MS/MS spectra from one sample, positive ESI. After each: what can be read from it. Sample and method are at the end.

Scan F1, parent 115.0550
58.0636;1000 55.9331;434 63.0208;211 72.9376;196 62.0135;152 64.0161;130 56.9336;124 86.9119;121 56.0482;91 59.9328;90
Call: No confident formula. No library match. Retention time: 0.7 min.

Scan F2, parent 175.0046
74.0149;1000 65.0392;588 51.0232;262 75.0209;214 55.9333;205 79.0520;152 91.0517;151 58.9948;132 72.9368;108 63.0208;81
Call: Small ions: 65.0392 C5H5+, 51.0232 C4H3+. Candidate ion formulas, none certain: C6H7O4S+, score 0.28. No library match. Retention time: 1.5 min.

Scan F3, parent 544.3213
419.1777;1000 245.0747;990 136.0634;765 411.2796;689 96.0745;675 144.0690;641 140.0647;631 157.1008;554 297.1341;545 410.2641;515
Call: Small ions: 157.1008 C12H13+. No confident formula. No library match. Retention time: 1.9 min.

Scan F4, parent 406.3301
91.0539;1000(C7H7+) 57.0694;146(C4H9+) 92.0567;110 70.0662;104(C4H8N+) 88.0744;51(C4H10NO+) 55.0514;28 66.0384;22 65.0376;21 164.0780;18 58.0629;18
Call: Ion formula probably C25H44NO3+. Confidence 0.68. Retention time: 2.5 min.

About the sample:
Species: Antarctic bacteria
Mass spectrometer: Agilent QTOF
Medium: CGA
Treatment: lipopolysaccharide (LPS)
Study: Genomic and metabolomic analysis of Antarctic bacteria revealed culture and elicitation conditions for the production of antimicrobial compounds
